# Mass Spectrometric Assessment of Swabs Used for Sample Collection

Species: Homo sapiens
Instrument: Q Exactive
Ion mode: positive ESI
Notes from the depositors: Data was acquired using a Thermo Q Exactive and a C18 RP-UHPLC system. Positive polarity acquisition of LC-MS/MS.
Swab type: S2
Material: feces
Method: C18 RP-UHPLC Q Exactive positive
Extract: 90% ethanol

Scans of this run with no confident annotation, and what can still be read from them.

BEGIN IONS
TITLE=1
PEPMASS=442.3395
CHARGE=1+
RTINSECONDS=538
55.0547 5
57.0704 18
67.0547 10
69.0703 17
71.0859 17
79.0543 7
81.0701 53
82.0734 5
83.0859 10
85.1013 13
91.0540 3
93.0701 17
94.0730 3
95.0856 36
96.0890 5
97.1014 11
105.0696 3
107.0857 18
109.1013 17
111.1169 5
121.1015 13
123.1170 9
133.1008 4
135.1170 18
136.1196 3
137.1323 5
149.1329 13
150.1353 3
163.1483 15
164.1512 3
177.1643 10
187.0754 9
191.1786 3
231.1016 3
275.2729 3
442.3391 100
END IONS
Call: Fragments with one fitting formula: 163.1483 C12H19+, 149.1329 C11H17+, 137.1323 C10H17+, 135.1170 C10H15+, 133.1008 C10H13+, 123.1170 C9H15+, 121.1015 C9H13+, 111.1169 C8H15+, 109.1013 C8H13+, 107.0857 C8H11+, 105.0696 C8H9+, 97.1014 C7H13+, 95.0856 C7H11+, 93.0701 C7H9+, 91.0540 C7H7+, 85.1013 C6H13+, 83.0859 C6H11+, 81.0701 C6H9+, 79.0543 C6H7+, 71.0859 C5H11+, 69.0703 C5H9+, 67.0547 C5H7+, 57.0704 C4H9+, 55.0547 C4H7+.

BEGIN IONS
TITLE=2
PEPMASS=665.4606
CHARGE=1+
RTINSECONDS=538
55.0548 11 C4H7+
57.0704 12 C4H9+
59.0496 4 C3H7O+
59.0899 2
71.0860 12 C5H11+
79.0545 5 C6H7+
81.0702 6 C6H9+
83.0857 12 C6H11+
85.1015 6 C6H13+
89.0597 4
95.0855 5 C7H11+
97.1014 23 C7H13+
105.9227 2
107.0857 10 C8H11+
109.1013 3 C8H13+
125.0963 22 C8H13O+
143.1072 3 C8H15O2+
183.1001 5 C8H16NaO3+
189.1131 5 C9H17O4+
211.0947 27 C9H16NaO4+
227.1286 15 C12H19O4+
313.2356 3 C16H34NaO4+
357.2652 3 C20H37O5+
409.2207 16 C20H34NaO7+
477.3542 16 C27H50NaO5+ (loss of C9H16O4)
505.3526 9 C28H50NaO6+ (loss of C8H16O3)
665.4615 100 C36H66NaO9+ precursor
END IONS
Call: Ion formula probably C36H66NaO9+.

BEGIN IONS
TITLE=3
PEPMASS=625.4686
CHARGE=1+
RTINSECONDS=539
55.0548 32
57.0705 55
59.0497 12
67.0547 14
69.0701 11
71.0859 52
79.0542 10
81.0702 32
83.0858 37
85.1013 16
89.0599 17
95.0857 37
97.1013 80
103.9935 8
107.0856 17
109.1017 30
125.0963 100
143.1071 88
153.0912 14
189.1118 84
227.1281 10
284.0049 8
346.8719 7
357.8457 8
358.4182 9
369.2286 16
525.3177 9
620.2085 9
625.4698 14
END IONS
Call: Tentative formulas, best first: C36H65O8+, score 0.61. The first would be C36H64O8 as [M+H]+. Under C36H65O8+: fragments: 369.2286 C20H33O6+, 227.1281 C12H19O4+, 189.1118 C9H17O4+, 153.0912 C9H13O2+, 143.1071 C8H15O2+, 125.0963 C8H13O+, 109.1017 C8H13+, 107.0856 C8H11+, 97.1013 C7H13+, 95.0857 C7H11+, 85.1013 C6H13+, 83.0858 C6H11+, 81.0702 C6H9+, 79.0542 C6H7+, 71.0859 C5H11+, 69.0701 C5H9+, 67.0547 C5H7+, 59.0497 C3H7O+, 57.0705 C4H9+, 55.0548 C4H7+.

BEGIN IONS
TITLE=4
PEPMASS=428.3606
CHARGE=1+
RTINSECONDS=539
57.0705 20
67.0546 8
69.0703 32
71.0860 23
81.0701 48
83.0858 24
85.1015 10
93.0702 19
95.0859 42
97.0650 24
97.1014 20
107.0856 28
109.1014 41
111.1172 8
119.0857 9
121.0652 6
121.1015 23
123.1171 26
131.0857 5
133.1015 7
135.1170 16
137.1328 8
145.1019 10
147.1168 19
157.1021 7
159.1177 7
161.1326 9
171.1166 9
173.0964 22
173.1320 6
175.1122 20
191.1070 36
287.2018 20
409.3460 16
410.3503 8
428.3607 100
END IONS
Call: Ion formula probably C29H47O2+. What was isolated is the M+1 isotope of that ion.

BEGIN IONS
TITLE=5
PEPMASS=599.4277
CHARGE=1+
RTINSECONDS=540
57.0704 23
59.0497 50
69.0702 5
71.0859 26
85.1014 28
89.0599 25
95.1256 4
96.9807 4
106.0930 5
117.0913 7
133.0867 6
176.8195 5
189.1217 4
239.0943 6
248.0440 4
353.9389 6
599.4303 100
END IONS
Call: Tentative formulas, best first: C32H59N2O8+, score 0.10. Fragments with one fitting formula: 133.0867 C6H13O3+, 117.0913 C6H13O2+, 89.0599 C4H9O2+, 85.1014 C6H13+, 71.0859 C5H11+, 69.0702 C5H9+, 59.0497 C3H7O+, 57.0704 C4H9+. Possible markers: 89.0599 (polyethylene glycol unit).

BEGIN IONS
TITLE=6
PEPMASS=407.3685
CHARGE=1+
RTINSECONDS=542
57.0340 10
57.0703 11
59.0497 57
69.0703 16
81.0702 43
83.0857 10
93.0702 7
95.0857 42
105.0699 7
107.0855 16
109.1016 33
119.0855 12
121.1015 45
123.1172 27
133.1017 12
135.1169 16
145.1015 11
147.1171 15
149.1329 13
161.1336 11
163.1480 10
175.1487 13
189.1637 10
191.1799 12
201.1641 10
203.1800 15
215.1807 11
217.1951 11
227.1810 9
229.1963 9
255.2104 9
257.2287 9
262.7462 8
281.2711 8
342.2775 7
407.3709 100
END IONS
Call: Fragments with one fitting formula: 163.1480 C12H19+, 149.1329 C11H17+, 147.1171 C11H15+, 145.1015 C11H13+, 135.1169 C10H15+, 133.1017 C10H13+, 123.1172 C9H15+, 121.1015 C9H13+, 119.0855 C9H11+, 109.1016 C8H13+, 107.0855 C8H11+, 105.0699 C8H9+, 95.0857 C7H11+, 93.0702 C7H9+, 83.0857 C6H11+, 81.0702 C6H9+, 69.0703 C5H9+, 59.0497 C3H7O+, 57.0703 C4H9+, 57.0340 C3H5O+.

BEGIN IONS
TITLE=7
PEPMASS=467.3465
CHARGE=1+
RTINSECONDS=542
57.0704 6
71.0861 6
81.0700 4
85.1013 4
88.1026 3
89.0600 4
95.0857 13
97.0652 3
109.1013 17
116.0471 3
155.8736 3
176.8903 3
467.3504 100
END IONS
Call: Tentative formulas, best first: C26H47N2O5+, score 0.36. Fragments with one fitting formula: 109.1013 C8H13+, 97.0652 C6H9O+, 95.0857 C7H11+, 89.0600 C4H9O2+, 85.1013 C6H13+, 81.0700 C6H9+, 71.0861 C5H11+, 57.0704 C4H9+. Possible markers: 89.0600 (polyethylene glycol unit).

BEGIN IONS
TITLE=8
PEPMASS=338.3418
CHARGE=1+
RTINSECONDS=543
55.0547 28 C4H7+
57.0704 61 C4H9+
67.0546 21 C5H7+
69.0702 86 C5H9+
71.0858 48 C5H11+
79.0544 9 C6H7+
81.0700 56 C6H9+
83.0856 100 C6H11+
85.1013 28 C6H13+
86.0601 14 C4H8NO+
93.0699 22 C7H9+
95.0855 63 C7H11+
97.0648 25 C6H9O+
97.1012 93 C7H13+
100.0757 31 C5H10NO+
107.0855 25 C8H11+
109.1012 42 C8H13+
111.0805 27 C7H11O+
111.1168 44 C8H15+
114.0914 33 C6H12NO+
121.1012 41 C9H13+
123.1168 21 C9H15+
125.0961 19 C8H13O+
125.1325 13 C9H17+
128.1070 20 C7H14NO+
135.1168 48 C10H15+
137.1324 9 C10H17+
139.1118 14 C9H15O+ (loss of C13H29N)
142.1226 11 C8H16NO+ (loss of C14H28)
149.1326 32 C11H17+ (loss of C11H27NO)
153.1275 8 C10H17O+ (loss of C12H27N)
163.1482 18 C12H19+ (loss of C10H25NO)
177.1638 11 C13H21+ (loss of C9H23NO)
303.3042 36 C22H39+ (loss of H2O + NH3)
321.3151 38 C22H41O+ (loss of NH3)
338.3416 89 C22H44NO+ precursor
END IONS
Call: C22H44NO+; most likely C22H43NO as [M+H]+. No structure assigned. Likely class: Fatty Acyls.

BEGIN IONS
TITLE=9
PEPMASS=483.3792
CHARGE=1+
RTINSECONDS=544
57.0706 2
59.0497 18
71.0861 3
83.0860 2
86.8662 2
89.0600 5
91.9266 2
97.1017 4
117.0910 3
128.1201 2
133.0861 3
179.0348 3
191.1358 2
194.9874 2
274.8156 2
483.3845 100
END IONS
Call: Fragments with one fitting formula: 133.0861 C6H13O3+, 97.1017 C7H13+, 89.0600 C4H9O2+, 83.0860 C6H11+, 71.0861 C5H11+, 59.0497 C3H7O+, 57.0706 C4H9+. Possible markers: 89.0600 (polyethylene glycol unit).

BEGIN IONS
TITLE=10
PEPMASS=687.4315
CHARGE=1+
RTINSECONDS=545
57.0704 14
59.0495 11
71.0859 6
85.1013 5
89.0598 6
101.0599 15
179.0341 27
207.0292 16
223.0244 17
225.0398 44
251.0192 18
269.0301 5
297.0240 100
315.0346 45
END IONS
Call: Fragments with one fitting formula: 101.0599 C5H9O2+, 89.0598 C4H9O2+, 85.1013 C6H13+, 71.0859 C5H11+, 59.0495 C3H7O+, 57.0704 C4H9+.

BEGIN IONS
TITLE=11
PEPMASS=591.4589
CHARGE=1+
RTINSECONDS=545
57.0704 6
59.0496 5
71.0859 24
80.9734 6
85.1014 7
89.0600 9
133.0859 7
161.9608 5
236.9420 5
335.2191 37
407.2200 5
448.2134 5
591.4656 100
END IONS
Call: Ion formula probably C36H63O6+. This scan alone may not settle the call.

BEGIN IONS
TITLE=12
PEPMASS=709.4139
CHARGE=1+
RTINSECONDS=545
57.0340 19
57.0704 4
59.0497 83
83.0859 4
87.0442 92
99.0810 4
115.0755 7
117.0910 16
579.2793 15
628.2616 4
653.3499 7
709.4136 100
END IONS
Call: Tentative formulas, best first: C38H61O12+, score 0.28; C31H66O15P+, score 0.24; C36H62NaO12+, score 0.15. Fragments with one fitting formula: 115.0755 C6H11O2+, 87.0442 C4H7O2+, 59.0497 C3H7O+, 57.0340 C3H5O+.

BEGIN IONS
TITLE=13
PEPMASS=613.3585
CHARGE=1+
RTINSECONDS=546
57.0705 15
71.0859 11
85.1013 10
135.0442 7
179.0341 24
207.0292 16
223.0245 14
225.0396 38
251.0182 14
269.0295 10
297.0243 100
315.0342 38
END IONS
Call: Tentative formulas, best first: C32H53O11+, score 0.68. The first would be C32H52O11 as [M+H]+. Under C32H53O11+: fragments: 315.0342 C12H11O10+, 297.0243 C12H9O9+, 269.0295 C11H9O8+, 251.0182 C11H7O7+, 225.0396 C10H9O6+, 223.0245 C10H7O6+, 207.0292 C10H7O5+, 179.0341 C9H7O4+, 135.0442 C8H7O2+, 85.1013 C6H13+, 71.0859 C5H11+, 57.0705 C4H9+.

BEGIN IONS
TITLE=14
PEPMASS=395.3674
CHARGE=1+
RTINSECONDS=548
57.0704 16 C4H9+
67.0546 10 C5H7+
69.0703 19 C5H9+
71.0859 18 C5H11+
81.0701 40 C6H9+
83.0857 16 C6H11+
85.1014 12 C6H13+
91.0543 6 C7H7+
93.0700 12 C7H9+
95.0856 29 C7H11+
97.1013 15 C7H13+
105.0700 19 C8H9+
107.0856 18 C8H11+
109.1013 19 C8H13+
111.1169 10 C8H15+
117.0700 8 C9H9+
119.0858 11 C9H11+
121.1013 11 C9H13+
123.1170 10 C9H15+
131.0857 14 C10H11+
133.1013 34 C10H13+
135.1169 9 C10H15+
145.1013 54 C11H13+
147.1170 33 C11H15+
149.1326 7 C11H17+
157.1012 7 C12H13+
159.1171 50 C12H15+
161.1327 12 C12H17+
173.1327 19 C13H17+
185.1328 6 C14H17+
187.1485 7 C14H19+
199.1483 9 C15H19+ (loss of C14H28)
213.1642 10 C16H21+ (loss of C13H26)
241.1952 7 C18H25+ (loss of C11H22)
255.2110 8 C19H27+ (loss of C10H20)
395.3678 100 C29H47+ precursor
END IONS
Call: C29H47+; most likely C29H50O2 as [M+H-2H2O]+. No structure assigned. Likely class: Steroids and steroid derivatives.

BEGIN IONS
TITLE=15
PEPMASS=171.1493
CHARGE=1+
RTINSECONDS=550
55.0547 11 C4H7+ (loss of C5H12N2O)
72.0448 67 C3H6NO+ (loss of C6H13N)
83.0859 15 C6H11+ (loss of C3H8N2O)
89.0711 97 C3H9N2O+ (loss of C6H10)
121.9575 11
147.9452 4
148.9687 13
171.1496 100 C9H19N2O+ precursor
END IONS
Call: C9H19N2O+; most likely C9H18N2O as [M+H]+. No structure assigned.
Ranked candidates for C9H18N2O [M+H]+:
3-Cyclohexyl-1,1-dimethylurea, CN(C)C(=O)NC1CCCCC1, p=0.27
none of these, p=0.73

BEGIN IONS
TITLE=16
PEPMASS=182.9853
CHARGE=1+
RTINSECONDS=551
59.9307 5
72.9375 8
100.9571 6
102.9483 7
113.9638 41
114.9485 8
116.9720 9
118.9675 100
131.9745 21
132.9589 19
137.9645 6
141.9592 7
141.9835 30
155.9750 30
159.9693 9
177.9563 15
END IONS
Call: Reads as inorganic or metal-containing ion.
